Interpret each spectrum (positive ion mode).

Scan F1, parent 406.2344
# major (over 50%)
213.160 [C11H21N2O2+] 169.134 [C9H17N2O+]
# moderate (15 to 50%)
126.128 [C8H16N+] 112.112 [C7H14N+] 100.076 [C5H10NO+] 86.097 [C5H12N+]
# minor (up to 15%)
305.186 [C17H25N2O3+] 279.170 241.157 [C17H21O+] 214.163 197.129 [C10H17N2O2+] 170.138 141.140 [C8H17N2+] 136.078 127.087 [C6H11N2O+] 124.111 [C8H14N+] 120.081 [C8H10N+] 84.082 [C5H10N+]
C21H32N3O5+; most likely C21H31N3O5 as [M+H]+. No structure assigned. A better scan would help confirm this. Confidence 0.87. Eluted at 240 s.

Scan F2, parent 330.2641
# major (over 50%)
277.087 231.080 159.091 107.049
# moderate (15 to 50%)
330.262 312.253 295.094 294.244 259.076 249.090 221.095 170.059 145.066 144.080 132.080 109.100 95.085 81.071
Best ion formula, uncertain: C18H36NO4+. Much of the strong signal is not assigned to this ion. Eluted at 240 s.

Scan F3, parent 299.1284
# major (over 50%)
133.065 [C9H9O+] 107.050 [C7H7O+]
# moderate (15 to 50%)
145.065 [C10H9O+] 110.071 105.070 [C8H9+]
# minor (up to 15%)
245.095 [C18H13O+] 180.101 149.057 [C9H9O2+] 147.080 [C10H11O+] 131.049 [C9H7O+] 125.061 [C7H9O2+] 123.081 [C8H11O+] 120.081 108.052 95.085 [C7H11+] 91.055 [C7H7+] 85.030 [C4H5O2+] 79.054 [C6H7+]
Likely Enterolactone, O=C1OCC(Cc2cccc(O)c2)C1Cc1cccc(O)c1 or a close isomer (C18H18O4, [M+H]+). Confidence 0.75. Eluted at 241 s.
Possible structures for C18H18O4 [M+H]+ (probability): Enterolactone, O=C1OCC(Cc2cccc(O)c2)C1Cc1cccc(O)c1 (10%) | not listed (90%)

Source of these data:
Source: Mus musculus
Acquired on: maXis
Preparation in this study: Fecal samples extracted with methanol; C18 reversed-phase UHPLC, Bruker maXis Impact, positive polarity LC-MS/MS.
This injection: method: C18 RP-UHPLC, positive mode, maXis Impact; material: feces; extract: methanol
Dataset: SEED Mouse Fecal
